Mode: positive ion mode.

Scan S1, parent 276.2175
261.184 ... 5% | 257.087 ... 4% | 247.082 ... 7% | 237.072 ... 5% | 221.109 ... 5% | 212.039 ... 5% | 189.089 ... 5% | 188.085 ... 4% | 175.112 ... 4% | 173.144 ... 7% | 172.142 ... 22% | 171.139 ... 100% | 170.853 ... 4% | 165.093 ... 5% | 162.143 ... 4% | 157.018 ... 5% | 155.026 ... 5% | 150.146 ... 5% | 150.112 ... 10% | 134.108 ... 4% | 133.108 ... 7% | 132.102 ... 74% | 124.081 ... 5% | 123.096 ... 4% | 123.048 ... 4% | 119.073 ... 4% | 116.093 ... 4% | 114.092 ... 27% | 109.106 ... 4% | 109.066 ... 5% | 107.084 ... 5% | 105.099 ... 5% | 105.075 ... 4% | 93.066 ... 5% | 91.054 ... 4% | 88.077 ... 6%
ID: Ion formula probably C14H30NO4+. A better scan would help confirm this. Observed at 3.6 min.

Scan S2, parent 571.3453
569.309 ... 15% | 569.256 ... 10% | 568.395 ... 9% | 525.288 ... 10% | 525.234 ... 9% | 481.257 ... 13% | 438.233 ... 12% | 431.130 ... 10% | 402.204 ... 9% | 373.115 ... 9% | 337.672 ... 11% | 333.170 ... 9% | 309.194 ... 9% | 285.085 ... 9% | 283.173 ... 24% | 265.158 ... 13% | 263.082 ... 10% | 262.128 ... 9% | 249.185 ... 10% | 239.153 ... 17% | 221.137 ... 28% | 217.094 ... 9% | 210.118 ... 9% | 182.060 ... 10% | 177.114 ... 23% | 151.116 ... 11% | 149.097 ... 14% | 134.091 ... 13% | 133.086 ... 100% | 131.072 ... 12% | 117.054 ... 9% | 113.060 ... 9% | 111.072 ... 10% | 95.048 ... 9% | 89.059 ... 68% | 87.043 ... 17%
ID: Small ions: 149.097 C10H13O+, 117.054 C5H9O3+, 113.060 C6H9O2+, 89.059 C4H9O2+. Commonly read as 89.059 (polyethylene glycol unit), though other structures fit. No formula scored well. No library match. Observed at 4.1 min.

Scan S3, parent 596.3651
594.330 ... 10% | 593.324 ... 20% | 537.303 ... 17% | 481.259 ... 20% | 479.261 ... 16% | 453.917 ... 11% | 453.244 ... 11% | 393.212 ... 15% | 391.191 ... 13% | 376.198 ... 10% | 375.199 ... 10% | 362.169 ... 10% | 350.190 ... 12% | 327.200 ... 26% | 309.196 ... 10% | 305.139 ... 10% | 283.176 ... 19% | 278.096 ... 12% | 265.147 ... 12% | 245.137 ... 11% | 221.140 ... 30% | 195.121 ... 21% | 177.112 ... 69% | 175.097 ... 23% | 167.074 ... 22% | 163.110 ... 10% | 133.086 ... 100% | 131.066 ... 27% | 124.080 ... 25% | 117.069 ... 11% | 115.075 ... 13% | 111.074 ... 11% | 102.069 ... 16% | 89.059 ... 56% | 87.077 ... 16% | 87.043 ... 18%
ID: Small ions: 117.069 C9H9+, 89.059 C4H9O2+. Commonly read as 89.059 (polyethylene glycol unit), though other structures fit. No formula scored well. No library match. Observed at 4.1 min.

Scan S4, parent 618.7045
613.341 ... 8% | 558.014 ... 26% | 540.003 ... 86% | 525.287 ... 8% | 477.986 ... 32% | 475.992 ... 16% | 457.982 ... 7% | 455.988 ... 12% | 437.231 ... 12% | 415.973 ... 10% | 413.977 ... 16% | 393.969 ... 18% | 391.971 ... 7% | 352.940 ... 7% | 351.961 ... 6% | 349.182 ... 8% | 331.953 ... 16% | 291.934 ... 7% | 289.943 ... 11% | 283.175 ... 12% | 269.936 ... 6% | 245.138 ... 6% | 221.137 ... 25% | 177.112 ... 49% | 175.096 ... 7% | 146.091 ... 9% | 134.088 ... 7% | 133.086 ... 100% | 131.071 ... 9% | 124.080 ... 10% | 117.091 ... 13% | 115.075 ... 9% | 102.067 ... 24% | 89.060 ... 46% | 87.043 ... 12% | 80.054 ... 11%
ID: Small ions: 131.071 C6H11O3+, 89.060 C4H9O2+. Commonly read as 89.060 (polyethylene glycol unit), though other structures fit. No formula scored well. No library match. Observed at 4.4 min.

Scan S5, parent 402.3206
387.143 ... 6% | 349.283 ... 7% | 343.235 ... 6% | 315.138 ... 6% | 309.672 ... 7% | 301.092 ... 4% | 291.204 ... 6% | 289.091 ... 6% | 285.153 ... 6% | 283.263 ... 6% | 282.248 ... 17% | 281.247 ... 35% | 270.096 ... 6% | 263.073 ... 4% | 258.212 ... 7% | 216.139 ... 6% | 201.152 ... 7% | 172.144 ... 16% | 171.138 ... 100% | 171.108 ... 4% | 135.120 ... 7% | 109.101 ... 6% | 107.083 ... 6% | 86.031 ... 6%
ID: Ion formula probably C22H44NO5+. Observed at 5.7 min.
Peak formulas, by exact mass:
109.101 C8H13+
171.138 C10H19O2+
216.139 C14H18NO+
281.247 C18H33O2+
283.263 C18H35O2+

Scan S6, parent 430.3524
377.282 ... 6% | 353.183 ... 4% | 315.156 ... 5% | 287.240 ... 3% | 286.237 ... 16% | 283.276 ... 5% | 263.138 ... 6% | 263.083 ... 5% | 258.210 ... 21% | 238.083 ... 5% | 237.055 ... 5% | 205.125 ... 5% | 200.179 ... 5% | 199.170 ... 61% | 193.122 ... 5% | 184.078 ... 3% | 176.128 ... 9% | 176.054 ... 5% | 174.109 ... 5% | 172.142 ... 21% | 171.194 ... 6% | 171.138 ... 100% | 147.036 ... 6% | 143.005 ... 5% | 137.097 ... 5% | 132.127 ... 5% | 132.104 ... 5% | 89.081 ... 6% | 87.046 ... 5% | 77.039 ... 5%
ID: Formula candidates: C24H48NO5+, score 0.50. Assuming C24H48NO5+: assigned ions: 286.237 C16H32NO3+, 199.170 C12H23O2+, 193.122 C12H17O2+, 176.128 C8H18NO3+, 171.138 C10H19O2+, 137.097 C9H13O+, 77.039 C6H5+. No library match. Observed at 6.0 min.

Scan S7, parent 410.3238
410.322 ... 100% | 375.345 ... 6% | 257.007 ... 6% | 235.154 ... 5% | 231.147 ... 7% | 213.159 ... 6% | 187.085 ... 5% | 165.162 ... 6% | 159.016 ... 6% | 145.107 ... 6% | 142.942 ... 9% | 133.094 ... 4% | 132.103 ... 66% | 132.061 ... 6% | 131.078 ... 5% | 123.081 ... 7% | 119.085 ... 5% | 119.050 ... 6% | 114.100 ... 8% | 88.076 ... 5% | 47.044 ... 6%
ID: Composition C22H45NNaO4+; not identified further. Another ion of the same compound would help confirm this. Observed at 6.1 min.

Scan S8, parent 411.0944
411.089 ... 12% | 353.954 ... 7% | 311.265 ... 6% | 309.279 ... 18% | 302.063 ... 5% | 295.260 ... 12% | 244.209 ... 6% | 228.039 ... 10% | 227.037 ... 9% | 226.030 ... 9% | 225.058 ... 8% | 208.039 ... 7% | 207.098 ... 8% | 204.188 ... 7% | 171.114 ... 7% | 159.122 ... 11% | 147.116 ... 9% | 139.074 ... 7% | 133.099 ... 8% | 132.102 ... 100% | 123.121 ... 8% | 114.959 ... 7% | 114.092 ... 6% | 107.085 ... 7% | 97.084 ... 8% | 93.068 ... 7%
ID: Small ions: 132.102 C6H14NO2+, 114.092 C6H12NO+, 107.085 C8H11+. No formula scored well. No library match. Observed at 6.3 min.

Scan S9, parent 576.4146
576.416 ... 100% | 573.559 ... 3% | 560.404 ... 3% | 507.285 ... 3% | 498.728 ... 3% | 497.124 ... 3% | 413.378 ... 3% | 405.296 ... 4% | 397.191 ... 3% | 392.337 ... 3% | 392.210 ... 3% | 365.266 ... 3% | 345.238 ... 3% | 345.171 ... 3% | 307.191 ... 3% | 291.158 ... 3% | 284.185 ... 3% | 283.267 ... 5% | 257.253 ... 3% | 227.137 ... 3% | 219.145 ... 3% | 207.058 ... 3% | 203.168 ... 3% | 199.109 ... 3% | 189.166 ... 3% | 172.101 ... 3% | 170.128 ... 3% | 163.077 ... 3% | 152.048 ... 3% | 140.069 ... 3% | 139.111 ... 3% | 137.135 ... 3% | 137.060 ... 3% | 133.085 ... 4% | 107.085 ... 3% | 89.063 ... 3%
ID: Ion formula probably C30H58NO9+. This spectrum alone may not be enough to confirm it. Observed at 6.8 min.

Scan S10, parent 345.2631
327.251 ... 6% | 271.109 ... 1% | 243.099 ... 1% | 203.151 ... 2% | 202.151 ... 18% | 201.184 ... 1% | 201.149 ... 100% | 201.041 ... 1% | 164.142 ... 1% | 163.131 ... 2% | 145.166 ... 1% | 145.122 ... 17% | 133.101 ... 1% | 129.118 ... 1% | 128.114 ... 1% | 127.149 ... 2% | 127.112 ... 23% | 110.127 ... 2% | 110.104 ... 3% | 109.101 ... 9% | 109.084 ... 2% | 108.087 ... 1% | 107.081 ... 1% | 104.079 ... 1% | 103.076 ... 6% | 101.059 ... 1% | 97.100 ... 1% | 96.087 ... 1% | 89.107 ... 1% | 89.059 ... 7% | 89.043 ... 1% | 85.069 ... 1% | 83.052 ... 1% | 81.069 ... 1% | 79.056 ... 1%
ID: Ion formula probably C19H37O5+. Observed at 6.9 min.
Peak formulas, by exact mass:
103.076 C5H11O2+
109.101 C8H13+
127.112 C8H15O+
145.122 C8H17O2+
201.149 C11H21O3+

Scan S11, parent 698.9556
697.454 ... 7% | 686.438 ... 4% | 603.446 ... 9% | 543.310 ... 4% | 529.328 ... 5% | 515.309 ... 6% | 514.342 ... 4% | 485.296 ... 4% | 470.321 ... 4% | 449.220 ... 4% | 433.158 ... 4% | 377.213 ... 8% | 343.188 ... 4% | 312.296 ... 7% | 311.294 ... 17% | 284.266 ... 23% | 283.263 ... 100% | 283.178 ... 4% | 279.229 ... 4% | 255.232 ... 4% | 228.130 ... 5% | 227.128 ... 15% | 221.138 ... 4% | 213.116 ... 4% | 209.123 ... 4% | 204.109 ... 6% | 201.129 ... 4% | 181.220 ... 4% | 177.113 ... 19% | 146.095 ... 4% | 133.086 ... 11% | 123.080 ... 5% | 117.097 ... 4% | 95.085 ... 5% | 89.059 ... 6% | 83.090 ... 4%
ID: Small ions: 95.085 C7H11+, 89.059 C4H9O2+. No formula scored well. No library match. Observed at 7.2 min.

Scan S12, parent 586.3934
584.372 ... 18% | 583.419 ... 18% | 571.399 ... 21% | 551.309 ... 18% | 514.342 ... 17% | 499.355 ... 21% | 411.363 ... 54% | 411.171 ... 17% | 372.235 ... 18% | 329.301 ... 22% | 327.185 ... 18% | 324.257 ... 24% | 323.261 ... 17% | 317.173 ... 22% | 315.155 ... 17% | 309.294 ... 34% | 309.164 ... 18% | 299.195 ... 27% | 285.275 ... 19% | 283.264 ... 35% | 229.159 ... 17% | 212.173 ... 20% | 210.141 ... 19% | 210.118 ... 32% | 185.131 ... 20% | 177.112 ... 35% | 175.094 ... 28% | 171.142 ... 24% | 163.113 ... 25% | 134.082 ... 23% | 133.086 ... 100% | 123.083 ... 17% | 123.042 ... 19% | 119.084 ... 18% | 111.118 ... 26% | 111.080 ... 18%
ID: Small ions: 111.118 C8H15+. No formula scored well. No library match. Observed at 7.2 min.

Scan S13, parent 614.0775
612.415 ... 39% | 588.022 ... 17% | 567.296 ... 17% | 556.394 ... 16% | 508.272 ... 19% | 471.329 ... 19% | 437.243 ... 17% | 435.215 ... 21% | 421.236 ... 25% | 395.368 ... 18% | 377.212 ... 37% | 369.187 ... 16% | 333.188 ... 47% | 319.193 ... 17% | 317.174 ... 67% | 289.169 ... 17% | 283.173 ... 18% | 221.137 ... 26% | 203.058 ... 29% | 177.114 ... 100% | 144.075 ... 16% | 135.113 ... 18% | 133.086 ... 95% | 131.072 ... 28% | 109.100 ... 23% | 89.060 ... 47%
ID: Small ions: 135.113 C5H15N2O2+, 89.060 C4H9O2+. Commonly read as 89.060 (polyethylene glycol unit), though other structures fit. No formula scored well. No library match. Observed at 7.4 min.

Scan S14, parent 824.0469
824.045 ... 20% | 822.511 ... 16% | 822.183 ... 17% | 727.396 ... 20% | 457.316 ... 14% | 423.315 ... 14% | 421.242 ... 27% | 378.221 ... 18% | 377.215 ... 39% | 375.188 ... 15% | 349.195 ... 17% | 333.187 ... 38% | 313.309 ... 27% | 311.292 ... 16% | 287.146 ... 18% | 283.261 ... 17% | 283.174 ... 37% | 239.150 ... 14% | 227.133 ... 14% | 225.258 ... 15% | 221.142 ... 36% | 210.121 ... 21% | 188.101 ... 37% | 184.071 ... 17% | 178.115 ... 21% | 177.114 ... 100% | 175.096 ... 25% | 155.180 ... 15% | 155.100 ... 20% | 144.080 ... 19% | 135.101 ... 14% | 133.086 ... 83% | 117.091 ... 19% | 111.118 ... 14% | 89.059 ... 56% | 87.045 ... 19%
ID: Small ions: 155.180 C11H23+, 144.080 C10H10N+, 135.101 C6H15O3+, 111.118 C8H15+, 89.059 C4H9O2+, 87.045 C4H7O2+. Commonly read as 89.059 (polyethylene glycol unit), though other structures fit. No formula scored well. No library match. Observed at 7.4 min.

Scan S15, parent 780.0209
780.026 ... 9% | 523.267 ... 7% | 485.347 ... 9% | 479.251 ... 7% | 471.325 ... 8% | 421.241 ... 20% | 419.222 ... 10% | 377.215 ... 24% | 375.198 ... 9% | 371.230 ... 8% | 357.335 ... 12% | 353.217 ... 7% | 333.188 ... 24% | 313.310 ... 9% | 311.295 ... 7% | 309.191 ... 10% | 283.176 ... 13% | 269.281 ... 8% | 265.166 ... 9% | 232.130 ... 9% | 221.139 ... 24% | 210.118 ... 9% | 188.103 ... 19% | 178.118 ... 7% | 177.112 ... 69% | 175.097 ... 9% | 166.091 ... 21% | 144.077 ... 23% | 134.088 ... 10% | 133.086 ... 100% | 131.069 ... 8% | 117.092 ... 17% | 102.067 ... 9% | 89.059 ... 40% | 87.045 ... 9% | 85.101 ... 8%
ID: Small ions: 117.092 C6H13O2+, 89.059 C4H9O2+, 87.045 C4H7O2+, 85.101 C6H13+. Commonly read as 89.059 (polyethylene glycol unit), though other structures fit. No formula scored well. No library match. Observed at 7.4 min.

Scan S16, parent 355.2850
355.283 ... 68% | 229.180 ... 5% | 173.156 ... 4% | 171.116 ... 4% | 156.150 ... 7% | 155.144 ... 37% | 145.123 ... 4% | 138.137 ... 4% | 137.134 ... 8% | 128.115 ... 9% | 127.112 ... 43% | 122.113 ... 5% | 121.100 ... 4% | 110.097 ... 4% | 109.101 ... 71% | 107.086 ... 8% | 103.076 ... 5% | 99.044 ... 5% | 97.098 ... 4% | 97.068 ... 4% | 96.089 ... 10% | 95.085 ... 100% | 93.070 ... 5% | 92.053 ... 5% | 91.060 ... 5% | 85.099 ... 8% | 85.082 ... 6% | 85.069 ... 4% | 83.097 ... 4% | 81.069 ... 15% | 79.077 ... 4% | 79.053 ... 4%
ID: C21H39O4+; most likely C21H40O5 as [M+H-H2O]+. No structure assigned. Observed at 7.4 min.
Peak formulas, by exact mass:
81.069 C6H9+
93.070 C7H9+
95.085 C7H11+
99.044 C5H7O2+
103.076 C5H11O2+
107.086 C8H11+
109.101 C8H13+
121.100 C9H13+
127.112 C8H15O+
145.123 C8H17O2+
155.144 C10H19O+
171.116 C13H15+
229.180 C13H25O3+
355.283 C21H39O4+ (precursor)

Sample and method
Organism: Homo sapiens
Mass spectrometer: maXis
Clinical group: transplant recipients, chronic illness
Treatment: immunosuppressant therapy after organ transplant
Time: lab visit
Side: Left
Extract: methanol 100%
Method: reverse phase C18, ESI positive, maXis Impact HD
Material: face skin swab
Title: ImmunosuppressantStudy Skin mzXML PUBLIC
